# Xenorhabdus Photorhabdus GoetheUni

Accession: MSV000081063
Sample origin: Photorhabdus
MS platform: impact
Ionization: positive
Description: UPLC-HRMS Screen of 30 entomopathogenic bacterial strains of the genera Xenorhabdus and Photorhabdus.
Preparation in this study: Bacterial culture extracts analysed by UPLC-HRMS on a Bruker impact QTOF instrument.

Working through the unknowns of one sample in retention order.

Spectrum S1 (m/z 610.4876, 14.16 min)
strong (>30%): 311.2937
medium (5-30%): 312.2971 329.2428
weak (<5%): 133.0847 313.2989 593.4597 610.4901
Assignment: Tentatively CCCCCCCCCCCCCCCCCC(=O)OCCOCCOCCOCCOCCOCCOCCO or a related isomer (C32H64O9, [M+NH4]+). Likely class: Fatty Acyls.
Peak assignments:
  610.4901 C32H68NO9+ (precursor)
  329.2428 C22H33O2+
  311.2937 C20H39O2+
Candidates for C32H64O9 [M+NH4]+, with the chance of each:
  CCCCCCCCCCCCCCCCCC(=O)OCCOCCOCCOCCOCCOCCOCCO, p=0.57
  not listed, p=0.43

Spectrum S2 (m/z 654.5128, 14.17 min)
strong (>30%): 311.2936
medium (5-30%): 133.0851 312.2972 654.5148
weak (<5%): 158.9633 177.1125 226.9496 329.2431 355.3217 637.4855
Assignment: [M+NH4]+ of C34H68O10; probably CCCCCCCCCCCCCCCCCC(=O)OCCOCCOCCOCCOCCOCCOCCOCCO or a near isomer. Likely class: Fatty Acyls.
Peak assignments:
  654.5148 C34H72NO10+ (precursor)
  637.4855 C34H69O10+
  311.2936 C20H39O2+
Candidates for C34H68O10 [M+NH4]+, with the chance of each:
  CCCCCCCCCCCCCCCCCC(=O)OCCOCCOCCOCCOCCOCCOCCOCCO, p=0.70
  not listed, p=0.30

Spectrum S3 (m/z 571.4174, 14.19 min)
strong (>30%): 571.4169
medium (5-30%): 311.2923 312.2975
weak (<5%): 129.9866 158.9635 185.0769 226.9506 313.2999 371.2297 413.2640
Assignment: C30H60NaO8+; most likely C30H60O8 as [M+Na]+. No structure assigned.
Peak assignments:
  571.4169 C30H60NaO8+ (precursor)
  311.2923 C20H39O2+
Candidates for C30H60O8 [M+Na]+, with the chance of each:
  CCCCCCCCCCCCCCCCCC(=O)OCCOCCOCCOCCOCCOCCO, p=0.34
  not listed, p=0.66

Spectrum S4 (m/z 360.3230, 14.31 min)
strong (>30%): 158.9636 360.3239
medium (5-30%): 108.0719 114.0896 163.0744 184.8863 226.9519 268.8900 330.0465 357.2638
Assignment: The ion is C22H43NNaO+. This ion alone may not settle the call. Some main peaks are unassigned, so the spectrum may be mixed.

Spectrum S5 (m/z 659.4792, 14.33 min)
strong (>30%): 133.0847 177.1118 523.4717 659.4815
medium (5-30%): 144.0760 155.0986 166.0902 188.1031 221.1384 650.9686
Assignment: No annotation.

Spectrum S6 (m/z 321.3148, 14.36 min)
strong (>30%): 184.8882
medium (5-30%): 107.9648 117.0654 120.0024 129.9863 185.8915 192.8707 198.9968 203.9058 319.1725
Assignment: Ion formula probably C22H41O+. A better scan would help confirm this. Some main peaks are unassigned, so the spectrum may be mixed.

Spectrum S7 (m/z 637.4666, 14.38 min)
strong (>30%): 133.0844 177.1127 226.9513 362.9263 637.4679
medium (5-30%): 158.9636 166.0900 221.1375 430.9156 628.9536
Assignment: Not annotated.

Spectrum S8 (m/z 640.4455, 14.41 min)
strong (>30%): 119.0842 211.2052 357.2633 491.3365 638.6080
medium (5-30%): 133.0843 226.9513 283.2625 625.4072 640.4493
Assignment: No annotation.

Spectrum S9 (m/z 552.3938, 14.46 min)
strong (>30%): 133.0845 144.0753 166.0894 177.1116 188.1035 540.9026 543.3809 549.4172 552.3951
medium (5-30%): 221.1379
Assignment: Unassigned.

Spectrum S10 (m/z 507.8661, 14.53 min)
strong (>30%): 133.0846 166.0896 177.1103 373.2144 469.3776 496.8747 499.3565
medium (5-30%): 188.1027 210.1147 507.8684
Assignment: No confident match or formula.

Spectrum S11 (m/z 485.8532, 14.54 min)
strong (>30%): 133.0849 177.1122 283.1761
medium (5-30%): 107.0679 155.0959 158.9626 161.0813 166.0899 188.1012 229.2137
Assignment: Low-mass fragments fit 107.0679 C4H11O3+.

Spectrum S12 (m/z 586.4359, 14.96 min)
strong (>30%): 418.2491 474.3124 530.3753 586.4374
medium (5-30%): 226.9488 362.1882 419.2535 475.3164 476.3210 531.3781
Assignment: C36H61NO3P+; most likely C36H60NO3P as [M+H]+. No structure assigned. Likely class: Benzene and substituted derivatives.
Peak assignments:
  586.4374 C36H61NO3P+ (precursor)
  530.3753 C32H53NO3P+
  474.3124 C28H45NO3P+
  418.2491 C24H37NO3P+
  362.1882 C20H29NO3P+
Candidates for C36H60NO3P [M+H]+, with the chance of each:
  CCCCN(CCCC)P(=O)(Oc1ccc(C(C)(C)C)cc1C(C)(C)C)Oc1ccc(C(C)(C)C)cc1C(C)(C)C (in silico), p=0.11
  CC(C)(C)c1cc(C(C)(C)C)c(OP(N)(=O)Oc2c(C(C)(C)C)cc(C(C)(C)C)cc2C(C)(C)C)c(C(C)(C)C)c1 (in silico), p=0.03
  not listed, p=0.86

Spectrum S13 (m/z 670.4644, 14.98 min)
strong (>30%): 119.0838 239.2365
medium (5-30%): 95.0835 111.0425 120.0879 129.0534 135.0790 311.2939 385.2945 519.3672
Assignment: Ion formula probably C40H64NO7+.
Peak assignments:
  519.3672 C31H51O6+
  311.2939 C20H39O2+
  239.2365 C16H31O+
  135.0790 C9H11O+
  129.0534 C6H9O3+
  119.0838 C9H11+
  111.0425 C6H7O2+
  95.0835 C7H11+

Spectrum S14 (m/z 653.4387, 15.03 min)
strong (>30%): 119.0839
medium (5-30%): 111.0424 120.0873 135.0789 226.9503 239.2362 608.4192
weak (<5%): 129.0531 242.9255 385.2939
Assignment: Ion formula probably C40H61O7+. This ion alone may not settle the call.
Peak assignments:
  385.2939 C22H41O5+
  239.2362 C16H31O+
  135.0789 C9H11O+
  129.0531 C6H9O3+
  119.0839 C9H11+
  111.0424 C6H7O2+

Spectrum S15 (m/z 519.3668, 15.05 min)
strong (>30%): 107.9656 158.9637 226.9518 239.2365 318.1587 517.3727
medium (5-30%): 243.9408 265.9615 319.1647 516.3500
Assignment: Unassigned.
